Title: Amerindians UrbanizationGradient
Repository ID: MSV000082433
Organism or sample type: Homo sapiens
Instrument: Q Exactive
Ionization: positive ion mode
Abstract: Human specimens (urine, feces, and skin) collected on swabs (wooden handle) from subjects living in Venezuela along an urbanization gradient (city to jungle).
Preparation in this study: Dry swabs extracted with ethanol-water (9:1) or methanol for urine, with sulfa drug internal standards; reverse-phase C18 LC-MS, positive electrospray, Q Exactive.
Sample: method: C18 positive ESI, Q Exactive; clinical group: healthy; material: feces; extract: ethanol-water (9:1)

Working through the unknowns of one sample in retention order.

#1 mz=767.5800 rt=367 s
81.070 : 105 C6H9+
93.070 : 80 C7H9+
95.086 : 86 C7H11+
99.044 : 107 C5H7O2+
107.085 : 85 C8H11+
109.101 : 90 C8H13+
121.101 : 70
133.101 : 72
135.117 : 108
147.117 : 72
149.133 : 71 C11H17+
161.132 : 68 C12H17+
195.138 : 63 C12H19O2+
215.180 : 85 C16H23+
247.169 : 67 C16H23O2+
339.269 : 113 C24H35O+
357.279 : 999 C24H37O2+
358.283 : 74
Assignment: [M+H]+ of C48H78O7; a weak lead is CC(CCC(=O)OC1CCC2(C)C(CCC3C2CC(O)C2(C)C(C(C)CCC(=O)O)CCC32)C1)C1CCC2C3CCC4CC(O)CCC4(C)C3CC(O)C12C or something close to it.

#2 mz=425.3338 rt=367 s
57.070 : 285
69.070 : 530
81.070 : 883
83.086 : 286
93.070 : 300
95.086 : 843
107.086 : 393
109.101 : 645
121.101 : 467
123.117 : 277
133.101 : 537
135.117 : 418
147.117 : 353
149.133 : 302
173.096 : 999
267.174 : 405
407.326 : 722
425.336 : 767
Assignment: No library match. No formula scored well. Low-mass fragments fit 149.133 C11H17+, 123.117 C9H15+, 109.101 C8H13+, 107.086 C8H11+, 95.086 C7H11+, 93.070 C7H9+, 83.086 C6H11+, 81.070 C6H9+, 69.070 C5H9+, 57.070 C4H9+.

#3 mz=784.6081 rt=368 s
81.070 : 104 C6H9+
93.070 : 60 C7H9+
95.086 : 95 C7H11+
99.044 : 65 C5H7O2+
107.086 : 60 C8H11+
109.101 : 61 C8H13+
121.101 : 71
133.101 : 57
135.117 : 83
147.117 : 70
149.132 : 67 C11H17+
161.133 : 65 C12H17+
215.180 : 75 C16H23+
221.154 : 56 C14H21O2+
247.169 : 61 C16H23O2+
339.268 : 119 C24H35O+
357.279 : 999 C24H37O2+
358.283 : 87
Assignment: Ion formula probably C48H82NO7+.
Candidates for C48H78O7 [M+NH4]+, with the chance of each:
  CC(CCC(=O)O)C1CCC2C3C(O)CC4CC(OC(=O)CCC(C)C5CCC6C7CCC8CC(O)CCC8(C)C7CC(O)C56C)CCC4(C)C3CCC12C: 0.15
  CC(CCC(=O)OC1CCC2(C)C(C1)CC(O)C1C2CCC2(C)C(C(C)CCC(=O)O)CCC12)C1CCC2C3C(O)CC4CC(O)CCC4(C)C3CCC12C: 0.12
  CC(CCC(=O)OC(=O)CCC(C)C1CCC2C3C(O)CC4CC(O)CCC4(C)C3CCC12C)C1CCC2C3C(O)CC4CC(O)CCC4(C)C3CCC12C: 0.03
  other: 0.70

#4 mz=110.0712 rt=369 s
55.055 : 22 C4H7+
67.055 : 73
68.050 : 110 C4H6N+
69.045 : 271 C3H5N2+
69.070 : 11
70.066 : 58 C4H8N+
81.045 : 17 C4H5N2+
81.070 : 29
82.053 : 21
82.065 : 10
83.061 : 52 C4H7N2+
87.004 : 115
88.004 : 46
91.054 : 9
93.045 : 38 C5H5N2+
93.070 : 10
97.010 : 32
110.071 : 999 C5H8N3+ precursor
Assignment: Ion formula probably C5H8N3+.

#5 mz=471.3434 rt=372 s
69.070 : 57 C5H9+
71.086 : 40 C5H11+
81.070 : 73 C6H9+
93.070 : 45 C7H9+
95.086 : 61 C7H11+
97.065 : 83 C6H9O+
107.085 : 23 C8H11+
121.101 : 24
125.060 : 106 C7H9O2+
133.101 : 40
135.116 : 39
143.070 : 86 C7H11O3+
147.117 : 40
161.133 : 61 C12H17+
191.179 : 48 C14H23+
201.088 : 24 C11H14NaO2+
215.104 : 375 C12H16NaO2+
471.343 : 999 C28H48NaO4+ precursor
Assignment: Ion formula probably C28H48NaO4+. Another ion of the same compound would help confirm this.

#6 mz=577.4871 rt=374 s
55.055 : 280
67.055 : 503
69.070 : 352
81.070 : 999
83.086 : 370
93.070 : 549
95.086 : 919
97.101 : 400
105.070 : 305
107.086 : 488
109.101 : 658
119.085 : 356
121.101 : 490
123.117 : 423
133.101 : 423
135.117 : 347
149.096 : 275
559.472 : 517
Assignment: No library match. No formula scored well. Low-mass fragments fit 123.117 C9H15+, 119.085 C9H11+, 109.101 C8H13+, 107.086 C8H11+, 105.070 C8H9+, 97.101 C7H13+, 95.086 C7H11+, 93.070 C7H9+, 83.086 C6H11+, 81.070 C6H9+, 69.070 C5H9+, 67.055 C5H7+, 55.055 C4H7+.

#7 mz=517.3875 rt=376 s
57.070 : 14
81.070 : 16
93.070 : 13
95.085 : 13
133.101 : 19
233.115 : 999 C12H18NaO3+
234.118 : 29
251.047 : 35
261.146 : 175 C14H22NaO3+
307.108 : 43
363.171 : 57
419.233 : 22
517.386 : 381 C30H54NaO5+ precursor
Assignment: Likely formula C30H54O5 ([M+Na]+, ion C30H54NaO5+). Another ion of the same compound would help confirm this.

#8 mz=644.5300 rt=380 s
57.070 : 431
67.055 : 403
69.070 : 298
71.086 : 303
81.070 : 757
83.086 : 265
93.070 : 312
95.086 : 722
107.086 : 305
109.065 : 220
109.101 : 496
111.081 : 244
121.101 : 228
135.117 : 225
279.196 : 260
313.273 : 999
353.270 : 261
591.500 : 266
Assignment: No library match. No formula scored well. Low-mass fragments fit 109.101 C8H13+, 107.086 C8H11+, 95.086 C7H11+, 93.070 C7H9+, 83.086 C6H11+, 81.070 C6H9+, 71.086 C5H11+, 69.070 C5H9+, 67.055 C5H7+, 57.070 C4H9+.

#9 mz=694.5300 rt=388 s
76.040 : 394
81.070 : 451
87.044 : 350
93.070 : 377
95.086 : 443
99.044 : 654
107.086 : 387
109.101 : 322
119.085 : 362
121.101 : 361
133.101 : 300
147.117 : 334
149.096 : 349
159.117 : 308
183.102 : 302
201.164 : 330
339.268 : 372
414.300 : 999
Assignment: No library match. No formula scored well. Low-mass fragments fit 159.117 C12H15+, 119.085 C9H11+, 109.101 C8H13+, 107.086 C8H11+, 95.086 C7H11+, 93.070 C7H9+, 87.044 C4H7O2+, 81.070 C6H9+, 76.040 C2H6NO2+.

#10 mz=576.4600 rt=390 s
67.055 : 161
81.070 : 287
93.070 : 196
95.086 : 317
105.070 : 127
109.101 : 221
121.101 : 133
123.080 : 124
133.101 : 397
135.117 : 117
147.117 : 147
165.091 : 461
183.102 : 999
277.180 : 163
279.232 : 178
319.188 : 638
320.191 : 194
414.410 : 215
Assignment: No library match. No formula scored well. Precursor loses C6H10O5 to 414.410. Low-mass fragments fit 109.101 C8H13+, 105.070 C8H9+, 95.086 C7H11+, 93.070 C7H9+, 81.070 C6H9+, 67.055 C5H7+.

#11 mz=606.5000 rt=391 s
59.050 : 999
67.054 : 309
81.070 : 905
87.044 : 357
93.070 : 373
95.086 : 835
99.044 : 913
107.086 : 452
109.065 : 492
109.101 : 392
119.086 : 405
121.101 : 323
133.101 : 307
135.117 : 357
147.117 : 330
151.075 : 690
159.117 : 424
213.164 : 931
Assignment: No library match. No formula scored well. Low-mass fragments fit 159.117 C12H15+, 119.086 C9H11+, 109.101 C8H13+, 107.086 C8H11+, 95.086 C7H11+, 93.070 C7H9+, 87.044 C4H7O2+, 81.070 C6H9+, 67.054 C5H7+, 59.050 C3H7O+.

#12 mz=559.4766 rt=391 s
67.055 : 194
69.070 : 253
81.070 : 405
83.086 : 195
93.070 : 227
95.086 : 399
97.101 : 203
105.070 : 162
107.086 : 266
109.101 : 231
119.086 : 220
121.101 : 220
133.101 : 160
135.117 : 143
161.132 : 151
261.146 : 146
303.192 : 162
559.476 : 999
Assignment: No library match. No formula scored well. Low-mass fragments fit 161.132 C12H17+, 119.086 C9H11+, 109.101 C8H13+, 107.086 C8H11+, 105.070 C8H9+, 97.101 C7H13+, 95.086 C7H11+, 93.070 C7H9+, 83.086 C6H11+, 81.070 C6H9+, 69.070 C5H9+, 67.055 C5H7+.

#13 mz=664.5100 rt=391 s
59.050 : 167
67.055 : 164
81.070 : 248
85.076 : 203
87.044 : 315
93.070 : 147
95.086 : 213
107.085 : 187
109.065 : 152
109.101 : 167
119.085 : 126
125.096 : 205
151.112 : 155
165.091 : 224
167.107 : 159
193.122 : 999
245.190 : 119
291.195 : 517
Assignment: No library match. Candidate ion formulas, none certain: C39H70NO7+, score 0.14. Low-mass fragments fit 119.085 C9H11+, 109.101 C8H13+, 107.085 C8H11+, 95.086 C7H11+, 93.070 C7H9+, 87.044 C4H7O2+, 85.076 C4H9N2+, 81.070 C6H9+, 67.055 C5H7+, 59.050 C3H7O+.

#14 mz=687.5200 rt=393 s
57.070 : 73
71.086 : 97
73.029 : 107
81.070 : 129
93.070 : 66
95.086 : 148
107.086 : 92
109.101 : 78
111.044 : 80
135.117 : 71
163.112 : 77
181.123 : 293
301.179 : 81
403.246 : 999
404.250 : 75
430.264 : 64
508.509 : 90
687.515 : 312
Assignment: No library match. No formula scored well. Low-mass fragments fit 109.101 C8H13+, 107.086 C8H11+, 95.086 C7H11+, 93.070 C7H9+, 81.070 C6H9+, 73.029 C3H5O2+, 71.086 C5H11+, 57.070 C4H9+.

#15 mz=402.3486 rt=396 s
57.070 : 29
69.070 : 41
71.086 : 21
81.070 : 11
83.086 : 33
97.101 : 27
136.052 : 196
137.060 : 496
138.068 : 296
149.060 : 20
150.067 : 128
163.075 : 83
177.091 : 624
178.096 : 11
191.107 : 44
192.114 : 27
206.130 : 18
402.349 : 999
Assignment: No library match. Candidate ion formulas, none certain: C23H49NO2P+, score 0.10. Low-mass fragments fit 83.086 C6H11+, 69.070 C5H9+.

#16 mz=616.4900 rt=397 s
69.070 : 96 C5H9+
71.086 : 100 C5H11+
81.070 : 268 C6H9+
85.101 : 95 C6H13+
87.044 : 171 C4H7O2+
95.085 : 182 C7H11+
105.070 : 92 C8H9+
109.101 : 107 C8H13+
133.101 : 191
145.101 : 210
147.117 : 111
159.117 : 213 C12H15+
319.188 : 204 C17H28NaO4+
331.188 : 103 C18H28NaO4+
359.219 : 298 C20H32NaO4+
360.223 : 136
395.367 : 999
396.371 : 92
Assignment: Ion formula probably C36H67NNaO5+. Another ion of the same compound would help confirm this.

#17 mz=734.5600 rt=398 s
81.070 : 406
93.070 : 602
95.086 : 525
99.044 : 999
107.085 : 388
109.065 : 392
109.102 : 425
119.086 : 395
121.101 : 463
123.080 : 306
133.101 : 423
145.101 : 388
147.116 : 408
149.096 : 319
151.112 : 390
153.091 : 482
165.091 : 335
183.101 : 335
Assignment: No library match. Candidate ion formulas, none certain: C43H76NO8+, score 0.12. Low-mass fragments fit 119.086 C9H11+, 109.102 C8H13+, 107.085 C8H11+, 95.086 C7H11+, 93.070 C7H9+, 81.070 C6H9+.

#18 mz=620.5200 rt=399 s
67.055 : 134 C5H7+
69.070 : 89 C5H9+
71.049 : 190 C4H7O+
81.070 : 248 C6H9+
93.070 : 163 C7H9+
95.086 : 271 C7H11+
97.101 : 86 C7H13+
99.044 : 999 C5H7O2+
107.086 : 143 C8H11+
109.101 : 180 C8H13+
119.086 : 121 C9H11+
121.101 : 112
133.101 : 90
135.117 : 79
147.117 : 78
159.117 : 82 C12H15+
173.117 : 78 C9H17O3+
585.489 : 90 C38H65O4+
Assignment: Ion formula probably C38H70NO5+.

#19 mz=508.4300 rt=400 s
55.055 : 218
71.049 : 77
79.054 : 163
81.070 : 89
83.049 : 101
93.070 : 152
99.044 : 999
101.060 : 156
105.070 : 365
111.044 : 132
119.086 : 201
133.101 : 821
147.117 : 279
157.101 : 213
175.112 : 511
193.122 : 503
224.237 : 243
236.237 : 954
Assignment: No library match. No formula scored well. Low-mass fragments fit 157.101 C12H13+, 119.086 C9H11+, 105.070 C8H9+, 93.070 C7H9+, 81.070 C6H9+, 79.054 C6H7+, 55.055 C4H7+.

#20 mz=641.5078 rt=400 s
60.045 : 232 C2H6NO+
81.070 : 226 C6H9+
83.086 : 188 C6H11+
95.086 : 215 C7H11+
97.101 : 216 C7H13+
106.050 : 672 C3H8NO3+
109.101 : 156 C8H13+
121.101 : 146
145.061 : 999 C5H9N2O3+
237.221 : 286 C16H29O+
266.247 : 407 C17H32NO+
294.242 : 560 C18H32NO2+
308.258 : 148 C19H34NO2+
312.253 : 163 C18H34NO3+
381.275 : 280 C21H37N2O4+
385.235 : 711 C19H33N2O6+
399.285 : 193 C21H39N2O5+
411.362 : 230
Assignment: Likely formula C36H68N2O7 ([M+H]+, ion C36H69N2O7+). Likely class: Carboxylic acids and derivatives.
Candidates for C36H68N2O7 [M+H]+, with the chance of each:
  CC(C)CCCCCCCCCCCC(=O)OC(CCCCCCCCCCC(C)C)CC(=O)NCC(=O)NC(CO)C(=O)O: 0.10
  Topostin D (D640), CCCCCCCCCCCCCC(CC(=O)NCC(=O)NC(CO)C(=O)O)OC(=O)CCCCCCCCCCCC(C)C: 0.08
  other: 0.82

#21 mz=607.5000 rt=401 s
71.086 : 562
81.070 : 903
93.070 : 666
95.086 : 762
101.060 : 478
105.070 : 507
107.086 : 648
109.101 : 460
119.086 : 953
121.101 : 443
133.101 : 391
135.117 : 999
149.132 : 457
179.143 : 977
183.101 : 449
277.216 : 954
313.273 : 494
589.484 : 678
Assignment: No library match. No formula scored well. Low-mass fragments fit 149.132 C11H17+, 119.086 C9H11+, 109.101 C8H13+, 107.086 C8H11+, 105.070 C8H9+, 95.086 C7H11+, 93.070 C7H9+, 81.070 C6H9+, 71.086 C5H11+.

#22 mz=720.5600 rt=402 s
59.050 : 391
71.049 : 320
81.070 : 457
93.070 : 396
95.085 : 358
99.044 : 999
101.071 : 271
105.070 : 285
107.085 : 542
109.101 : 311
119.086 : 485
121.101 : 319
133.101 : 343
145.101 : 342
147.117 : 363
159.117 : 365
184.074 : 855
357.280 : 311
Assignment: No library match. No formula scored well. Low-mass fragments fit 159.117 C12H15+, 119.086 C9H11+, 109.101 C8H13+, 107.085 C8H11+, 105.070 C8H9+, 101.071 C4H9N2O+, 95.085 C7H11+, 93.070 C7H9+, 81.070 C6H9+, 59.050 C3H7O+.

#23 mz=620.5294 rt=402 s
67.055 : 567 C5H7+
69.070 : 339 C5H9+
81.070 : 999 C6H9+
93.070 : 566 C7H9+
95.086 : 984 C7H11+
97.101 : 415 C7H13+
99.044 : 586 C5H7O2+
105.070 : 383 C8H9+
107.086 : 684 C8H11+
109.101 : 763 C8H13+
119.085 : 592 C9H11+
121.101 : 484
125.096 : 615
133.101 : 454
135.117 : 440
145.101 : 419
159.117 : 434 C12H15+
585.491 : 341 C38H65O4+
Assignment: Ion formula probably C38H70NO5+.

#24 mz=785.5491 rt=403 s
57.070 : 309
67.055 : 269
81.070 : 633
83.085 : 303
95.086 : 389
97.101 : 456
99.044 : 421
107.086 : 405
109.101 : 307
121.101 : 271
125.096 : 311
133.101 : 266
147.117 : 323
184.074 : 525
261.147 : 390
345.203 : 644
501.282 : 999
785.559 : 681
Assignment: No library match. No formula scored well. Low-mass fragments fit 109.101 C8H13+, 107.086 C8H11+, 97.101 C7H13+, 95.086 C7H11+, 83.085 C6H11+, 81.070 C6H9+, 67.055 C5H7+, 57.070 C4H9+.

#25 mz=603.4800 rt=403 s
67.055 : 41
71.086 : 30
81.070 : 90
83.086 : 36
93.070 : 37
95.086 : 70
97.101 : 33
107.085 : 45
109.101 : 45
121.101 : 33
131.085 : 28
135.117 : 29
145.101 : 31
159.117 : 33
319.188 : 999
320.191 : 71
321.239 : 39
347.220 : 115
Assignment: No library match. No formula scored well. Low-mass fragments fit 95.086 C7H11+, 81.070 C6H9+.
